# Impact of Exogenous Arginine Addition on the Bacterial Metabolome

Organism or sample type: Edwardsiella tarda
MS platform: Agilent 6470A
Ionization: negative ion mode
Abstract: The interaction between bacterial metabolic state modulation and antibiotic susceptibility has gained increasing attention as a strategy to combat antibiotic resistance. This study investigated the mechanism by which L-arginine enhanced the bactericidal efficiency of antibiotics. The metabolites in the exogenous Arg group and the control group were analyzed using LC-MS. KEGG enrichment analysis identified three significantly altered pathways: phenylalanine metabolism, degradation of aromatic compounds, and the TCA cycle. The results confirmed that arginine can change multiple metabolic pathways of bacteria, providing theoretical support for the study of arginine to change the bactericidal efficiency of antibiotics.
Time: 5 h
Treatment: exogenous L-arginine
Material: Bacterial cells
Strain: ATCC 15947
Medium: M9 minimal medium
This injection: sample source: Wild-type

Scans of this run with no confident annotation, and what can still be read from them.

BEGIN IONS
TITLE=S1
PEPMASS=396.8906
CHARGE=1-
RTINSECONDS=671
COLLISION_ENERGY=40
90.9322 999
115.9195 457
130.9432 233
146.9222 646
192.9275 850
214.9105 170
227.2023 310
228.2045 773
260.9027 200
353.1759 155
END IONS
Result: Likely inorganic or metal-containing ion. This scan alone may not settle the call. (p = 0.78)

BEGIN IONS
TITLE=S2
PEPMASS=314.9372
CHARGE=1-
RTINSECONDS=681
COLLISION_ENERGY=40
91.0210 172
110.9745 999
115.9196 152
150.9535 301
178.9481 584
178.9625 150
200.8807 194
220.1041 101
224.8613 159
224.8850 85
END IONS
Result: Likely inorganic or metal-containing ion. (p = 0.65) The spectrum may be mixed.

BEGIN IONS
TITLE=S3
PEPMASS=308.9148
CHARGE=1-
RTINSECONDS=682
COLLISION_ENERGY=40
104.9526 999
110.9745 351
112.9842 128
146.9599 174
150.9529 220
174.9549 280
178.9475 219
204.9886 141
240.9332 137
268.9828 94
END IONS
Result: Likely inorganic or metal-containing ion. (p = 0.80)

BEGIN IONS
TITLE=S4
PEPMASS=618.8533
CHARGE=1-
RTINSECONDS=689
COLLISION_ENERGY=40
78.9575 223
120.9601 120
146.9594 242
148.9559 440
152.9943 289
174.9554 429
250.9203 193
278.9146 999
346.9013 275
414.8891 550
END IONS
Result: Likely inorganic or metal-containing ion. (p = 0.80)

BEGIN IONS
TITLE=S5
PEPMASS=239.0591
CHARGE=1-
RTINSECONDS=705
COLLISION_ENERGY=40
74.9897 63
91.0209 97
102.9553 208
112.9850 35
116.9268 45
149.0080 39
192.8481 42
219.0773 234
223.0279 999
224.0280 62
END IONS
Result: Formula candidates: C8H15O6S- (37% of fragment height).

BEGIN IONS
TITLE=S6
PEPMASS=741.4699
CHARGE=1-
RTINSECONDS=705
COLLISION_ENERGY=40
76.9624 65
78.9579 97 O3P-
110.9838 100
146.9604 210
174.9551 270
255.2324 467 C16H31O2-
267.2328 999 C17H31O2-
304.9148 126
545.7634 85
673.4802 360
END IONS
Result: Likely the lipid PA 34:1 (C37H71O8P, [M-H+HCOONa]-). Another ion of the same compound would help confirm this. (p = 0.74)

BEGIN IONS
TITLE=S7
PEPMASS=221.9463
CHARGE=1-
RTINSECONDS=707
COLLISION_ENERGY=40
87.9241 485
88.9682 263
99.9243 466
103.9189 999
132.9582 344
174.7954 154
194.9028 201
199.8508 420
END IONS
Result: Likely inorganic or metal-containing ion. (p = 0.65)

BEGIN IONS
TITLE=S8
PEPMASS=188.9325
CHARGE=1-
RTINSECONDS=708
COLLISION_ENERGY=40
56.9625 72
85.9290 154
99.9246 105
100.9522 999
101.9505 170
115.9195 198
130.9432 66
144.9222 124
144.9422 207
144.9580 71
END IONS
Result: Likely inorganic or metal-containing ion. (p = 0.80)
